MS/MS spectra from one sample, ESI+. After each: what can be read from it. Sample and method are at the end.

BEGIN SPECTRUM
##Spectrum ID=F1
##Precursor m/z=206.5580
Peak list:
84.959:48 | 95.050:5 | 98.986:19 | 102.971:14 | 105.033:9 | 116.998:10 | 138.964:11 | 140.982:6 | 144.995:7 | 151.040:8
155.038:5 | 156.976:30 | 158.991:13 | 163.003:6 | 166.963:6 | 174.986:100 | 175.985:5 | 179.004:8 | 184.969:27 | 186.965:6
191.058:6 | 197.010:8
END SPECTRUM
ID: Likely inorganic or metal-containing ion. Confidence 0.80. tR 2.0 min.

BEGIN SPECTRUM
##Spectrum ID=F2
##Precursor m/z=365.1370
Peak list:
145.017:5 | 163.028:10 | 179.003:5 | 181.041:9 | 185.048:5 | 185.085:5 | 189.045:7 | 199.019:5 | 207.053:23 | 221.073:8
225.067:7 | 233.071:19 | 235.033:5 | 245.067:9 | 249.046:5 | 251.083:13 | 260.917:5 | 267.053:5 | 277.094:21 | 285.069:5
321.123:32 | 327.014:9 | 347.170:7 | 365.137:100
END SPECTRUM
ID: Likely metal adduct ion. Confidence 0.57. tR 2.0 min.

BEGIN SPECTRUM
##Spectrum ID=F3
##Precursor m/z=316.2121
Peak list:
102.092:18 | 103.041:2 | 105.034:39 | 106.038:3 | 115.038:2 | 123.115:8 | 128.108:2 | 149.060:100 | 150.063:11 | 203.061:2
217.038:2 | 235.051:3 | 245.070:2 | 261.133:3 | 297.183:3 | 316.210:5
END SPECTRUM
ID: Tentative composition C16H30NO5+. A better scan would help confirm this. Confidence 0.85. tR 2.1 min.
Peak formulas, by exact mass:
  316.210 C16H30NO5+ (precursor)
  149.060 C9H9O2+
  123.115 C9H15+
  105.034 C7H5O+
  102.092 C5H12NO+

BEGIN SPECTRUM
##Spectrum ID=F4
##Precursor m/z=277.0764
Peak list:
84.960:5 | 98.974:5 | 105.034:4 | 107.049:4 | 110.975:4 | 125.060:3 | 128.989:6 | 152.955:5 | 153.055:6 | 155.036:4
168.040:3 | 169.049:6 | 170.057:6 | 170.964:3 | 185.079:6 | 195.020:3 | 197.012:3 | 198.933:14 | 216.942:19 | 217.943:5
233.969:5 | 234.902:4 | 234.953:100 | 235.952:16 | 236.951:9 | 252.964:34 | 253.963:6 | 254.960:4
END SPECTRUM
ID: Tentative composition C12H13N4O2S+. A better scan would help confirm this. Some main peaks are unassigned, so the spectrum may be mixed. tR 2.4 min.

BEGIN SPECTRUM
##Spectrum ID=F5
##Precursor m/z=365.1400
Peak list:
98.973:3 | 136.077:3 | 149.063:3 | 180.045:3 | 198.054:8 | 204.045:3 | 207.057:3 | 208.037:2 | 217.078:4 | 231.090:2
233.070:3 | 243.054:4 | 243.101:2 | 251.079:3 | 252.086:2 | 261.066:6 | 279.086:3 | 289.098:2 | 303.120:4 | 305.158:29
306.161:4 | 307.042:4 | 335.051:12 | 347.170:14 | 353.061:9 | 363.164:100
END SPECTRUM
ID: Tentative composition C20H22NaO5+. This ion alone may not settle the call. Some main peaks are unassigned, so the spectrum may be mixed. tR 2.6 min.

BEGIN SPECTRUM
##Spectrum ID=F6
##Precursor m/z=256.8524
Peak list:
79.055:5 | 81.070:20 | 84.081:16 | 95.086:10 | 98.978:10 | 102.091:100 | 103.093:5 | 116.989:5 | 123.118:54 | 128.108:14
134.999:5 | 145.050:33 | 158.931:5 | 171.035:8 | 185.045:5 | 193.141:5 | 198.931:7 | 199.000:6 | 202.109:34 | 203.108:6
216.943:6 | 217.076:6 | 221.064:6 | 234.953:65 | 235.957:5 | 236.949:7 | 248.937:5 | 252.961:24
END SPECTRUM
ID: Unassigned. tR 2.7 min.

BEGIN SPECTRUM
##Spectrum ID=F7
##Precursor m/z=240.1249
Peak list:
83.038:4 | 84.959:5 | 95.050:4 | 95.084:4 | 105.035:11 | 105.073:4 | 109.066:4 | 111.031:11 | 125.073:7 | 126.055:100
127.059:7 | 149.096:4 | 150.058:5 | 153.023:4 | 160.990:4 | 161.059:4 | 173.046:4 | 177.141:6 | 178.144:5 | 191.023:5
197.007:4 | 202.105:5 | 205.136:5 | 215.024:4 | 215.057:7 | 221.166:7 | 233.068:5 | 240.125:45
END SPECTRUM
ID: Tentative composition C12H18NO4+. A better scan would help confirm this. Confidence 0.73. tR 2.8 min.
Peak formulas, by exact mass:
  240.125 C12H18NO4+ (precursor)
  202.105 C9H16NO4+
  149.096 C10H13O+
  126.055 C6H8NO2+
  109.066 C7H9O+
  105.035 C7H5O+
  95.050 C6H7O+

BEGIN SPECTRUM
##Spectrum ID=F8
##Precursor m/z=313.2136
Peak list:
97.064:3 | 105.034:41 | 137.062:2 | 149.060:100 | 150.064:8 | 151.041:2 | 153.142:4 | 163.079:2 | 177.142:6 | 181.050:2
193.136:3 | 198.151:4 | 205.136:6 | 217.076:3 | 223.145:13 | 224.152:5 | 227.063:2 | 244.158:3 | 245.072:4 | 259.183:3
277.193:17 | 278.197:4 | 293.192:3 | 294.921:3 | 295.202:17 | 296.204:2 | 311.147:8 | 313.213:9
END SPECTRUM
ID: Tentative composition C16H29N2O4+. Confidence 0.66. tR 2.8 min.
Candidates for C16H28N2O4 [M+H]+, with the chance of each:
  3-[3,5,6-tris(3-hydroxypropyl)pyrazin-2-yl]propan-1-ol, OCCCc1nc(CCCO)c(CCCO)nc1CCCO 24%
  2-[5-(3,4-dihydroxyhexan-2-yl)pyrazin-2-yl]hexane-3,4-diol, CCC(O)C(O)C(C)c1cnc(C(C)C(O)C(O)CC)cn1 16%
  3-[3,5,6-tris(3-hydroxypropyl)pyridazin-4-yl]propan-1-ol, OCCCc1nnc(CCCO)c(CCCO)c1CCCO 5%
  1-[3,5,6-tris(1-hydroxypropyl)pyridazin-4-yl]propan-1-ol, CCC(O)c1nnc(C(O)CC)c(C(O)CC)c1C(O)CC 5%
  other 50%
Peak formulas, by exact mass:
  313.213 C16H29N2O4+ (precursor)
  295.202 C16H27N2O3+
  277.193 C16H25N2O2+
  223.145 C12H19N2O2+
  149.060 C9H9O2+
  105.034 C7H5O+

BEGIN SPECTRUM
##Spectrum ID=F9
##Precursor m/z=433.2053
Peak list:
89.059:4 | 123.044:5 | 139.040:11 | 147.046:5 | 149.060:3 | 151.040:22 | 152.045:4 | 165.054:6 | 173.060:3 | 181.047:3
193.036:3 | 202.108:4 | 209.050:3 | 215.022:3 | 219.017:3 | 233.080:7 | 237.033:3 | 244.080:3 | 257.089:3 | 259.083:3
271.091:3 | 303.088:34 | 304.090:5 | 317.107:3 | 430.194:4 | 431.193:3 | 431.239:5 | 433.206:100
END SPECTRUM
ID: Composition C18H34NaO10+; not identified further. This ion alone may not settle the call. tR 2.8 min.

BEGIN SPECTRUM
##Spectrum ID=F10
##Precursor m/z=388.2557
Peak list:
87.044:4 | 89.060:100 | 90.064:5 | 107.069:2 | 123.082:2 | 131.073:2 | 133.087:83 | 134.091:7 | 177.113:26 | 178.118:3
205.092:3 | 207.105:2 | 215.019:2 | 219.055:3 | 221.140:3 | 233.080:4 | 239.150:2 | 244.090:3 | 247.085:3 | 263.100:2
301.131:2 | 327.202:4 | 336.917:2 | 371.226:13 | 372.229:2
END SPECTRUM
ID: Likely Octaethylene glycol, OCCOCCOCCOCCOCCOCCOCCOCCO (C16H34O9, [M+NH4]+). Class: Organooxygen compounds. Confidence 0.87. tR 2.8 min.
Candidates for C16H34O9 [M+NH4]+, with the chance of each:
  Octaethylene glycol, OCCOCCOCCOCCOCCOCCOCCOCCO 87%
  other 13%
Peak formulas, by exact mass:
  371.226 C16H35O9+
  327.202 C14H31O8+ (piece *OCCOCCOCCOCCOCCOCCOCCO)
  177.113 C8H17O4+ (piece *CCOCCOCCOCCO)
  133.087 C6H13O3+ (piece *CCOCCOCCO)
  89.060 C4H9O2+ (piece *CCOCCO)
  87.044 C4H7O2+

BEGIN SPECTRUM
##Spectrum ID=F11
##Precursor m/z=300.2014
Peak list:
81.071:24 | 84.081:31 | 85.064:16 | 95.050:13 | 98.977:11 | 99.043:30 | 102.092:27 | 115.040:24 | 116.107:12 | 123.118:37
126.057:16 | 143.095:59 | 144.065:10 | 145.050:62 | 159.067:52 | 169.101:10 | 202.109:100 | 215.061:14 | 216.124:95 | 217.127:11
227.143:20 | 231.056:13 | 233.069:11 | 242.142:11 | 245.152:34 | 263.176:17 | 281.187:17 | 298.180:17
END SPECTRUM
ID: Fragments with one fitting formula: 123.118 C9H15+, 84.081 C5H10N+, 81.071 C6H9+. tR 2.9 min.

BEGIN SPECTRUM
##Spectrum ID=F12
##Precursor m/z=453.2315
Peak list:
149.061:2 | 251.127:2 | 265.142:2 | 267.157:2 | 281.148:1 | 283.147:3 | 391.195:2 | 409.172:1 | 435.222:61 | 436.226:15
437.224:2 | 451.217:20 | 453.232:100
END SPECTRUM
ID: Formula candidates: C25H30FN4O3+ (93% of fragment height). Mass differences fit H2O to 435.222. tR 2.9 min.

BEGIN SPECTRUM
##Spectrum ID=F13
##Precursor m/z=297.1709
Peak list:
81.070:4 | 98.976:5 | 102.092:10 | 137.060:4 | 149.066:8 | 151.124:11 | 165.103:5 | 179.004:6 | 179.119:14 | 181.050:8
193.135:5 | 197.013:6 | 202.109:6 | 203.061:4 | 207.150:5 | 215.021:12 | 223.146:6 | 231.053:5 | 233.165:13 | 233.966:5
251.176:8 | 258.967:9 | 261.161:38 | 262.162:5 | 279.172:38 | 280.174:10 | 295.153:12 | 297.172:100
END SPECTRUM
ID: Fragments with one fitting formula: 151.124 C9H15N2+. tR 2.9 min.

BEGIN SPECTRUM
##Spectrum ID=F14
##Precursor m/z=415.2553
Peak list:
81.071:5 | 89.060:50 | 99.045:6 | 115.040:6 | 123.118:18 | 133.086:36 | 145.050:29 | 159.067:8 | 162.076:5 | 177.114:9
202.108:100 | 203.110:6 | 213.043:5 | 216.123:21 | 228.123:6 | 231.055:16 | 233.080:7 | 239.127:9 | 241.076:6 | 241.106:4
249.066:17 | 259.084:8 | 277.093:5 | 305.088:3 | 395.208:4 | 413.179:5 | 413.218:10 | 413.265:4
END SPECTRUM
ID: Tentative composition C18H39O10+. Some main peaks are unassigned, so the spectrum may be mixed. tR 3.0 min.

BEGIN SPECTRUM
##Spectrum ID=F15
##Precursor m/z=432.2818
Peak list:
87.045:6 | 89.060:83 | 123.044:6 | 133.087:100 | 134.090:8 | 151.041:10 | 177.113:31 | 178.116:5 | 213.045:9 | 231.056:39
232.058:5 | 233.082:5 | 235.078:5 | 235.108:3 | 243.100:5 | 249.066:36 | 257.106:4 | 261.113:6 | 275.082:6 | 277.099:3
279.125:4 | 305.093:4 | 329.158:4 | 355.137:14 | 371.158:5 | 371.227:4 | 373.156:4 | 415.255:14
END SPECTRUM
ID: Likely Nonaethylene glycol, OCCOCCOCCOCCOCCOCCOCCOCCOCCO (C18H38O10, [M+NH4]+). Class: Organooxygen compounds. Confidence 0.85. tR 3.0 min.
Candidates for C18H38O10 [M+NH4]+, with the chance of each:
  Nonaethylene glycol, OCCOCCOCCOCCOCCOCCOCCOCCOCCO 85%
  other 15%
Peak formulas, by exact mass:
  415.255 C18H39O10+
  177.113 C8H17O4+ (piece *CCOCCOCCOCCO)
  151.041 C8H7O3+
  133.087 C6H13O3+ (piece *CCOCCOCCO)
  123.044 C7H7O2+
  89.060 C4H9O2+ (piece *CCOCCO)
  87.045 C4H7O2+

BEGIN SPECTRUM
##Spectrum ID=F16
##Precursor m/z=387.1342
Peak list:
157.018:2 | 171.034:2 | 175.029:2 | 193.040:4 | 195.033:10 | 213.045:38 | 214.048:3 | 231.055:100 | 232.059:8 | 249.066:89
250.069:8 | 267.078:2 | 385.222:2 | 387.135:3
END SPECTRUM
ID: Formula candidates: C20H20FN2O5+ (95% of fragment height). tR 3.0 min.

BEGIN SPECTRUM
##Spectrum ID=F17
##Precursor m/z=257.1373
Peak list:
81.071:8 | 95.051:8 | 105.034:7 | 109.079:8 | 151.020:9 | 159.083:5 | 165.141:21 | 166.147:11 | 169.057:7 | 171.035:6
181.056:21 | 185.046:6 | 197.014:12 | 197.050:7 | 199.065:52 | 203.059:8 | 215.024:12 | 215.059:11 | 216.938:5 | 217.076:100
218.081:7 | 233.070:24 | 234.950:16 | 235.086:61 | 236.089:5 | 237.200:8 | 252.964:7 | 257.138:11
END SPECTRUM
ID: Fragments with one fitting formula: 165.141 C10H17N2+, 81.071 C6H9+. tR 3.0 min.

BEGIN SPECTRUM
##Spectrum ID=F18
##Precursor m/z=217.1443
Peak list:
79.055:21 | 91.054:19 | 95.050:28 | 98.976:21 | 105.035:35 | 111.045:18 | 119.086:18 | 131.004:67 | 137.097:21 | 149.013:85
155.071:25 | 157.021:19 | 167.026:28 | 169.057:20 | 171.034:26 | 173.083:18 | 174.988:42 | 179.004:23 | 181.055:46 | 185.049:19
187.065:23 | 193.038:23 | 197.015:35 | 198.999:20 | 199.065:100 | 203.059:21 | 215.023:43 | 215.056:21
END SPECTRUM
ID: Tentative composition C11H21O4+. Some main peaks are unassigned, so the spectrum may be mixed. tR 3.1 min.

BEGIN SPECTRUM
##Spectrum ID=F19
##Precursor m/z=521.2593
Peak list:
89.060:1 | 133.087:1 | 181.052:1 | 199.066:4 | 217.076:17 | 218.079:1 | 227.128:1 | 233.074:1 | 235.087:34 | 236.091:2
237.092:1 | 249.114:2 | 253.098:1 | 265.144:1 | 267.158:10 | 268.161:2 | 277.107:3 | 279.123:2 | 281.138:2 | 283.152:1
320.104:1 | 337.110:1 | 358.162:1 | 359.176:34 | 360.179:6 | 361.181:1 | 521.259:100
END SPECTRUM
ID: Composition C22H42NaO12+; not identified further. This ion alone may not settle the call. tR 3.1 min.

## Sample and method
Sample origin: Homo sapiens
MS platform: impact
Study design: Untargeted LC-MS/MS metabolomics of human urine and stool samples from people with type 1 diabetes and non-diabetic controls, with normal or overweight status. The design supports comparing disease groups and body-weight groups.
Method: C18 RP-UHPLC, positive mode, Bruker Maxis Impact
Material: Urine
Dataset: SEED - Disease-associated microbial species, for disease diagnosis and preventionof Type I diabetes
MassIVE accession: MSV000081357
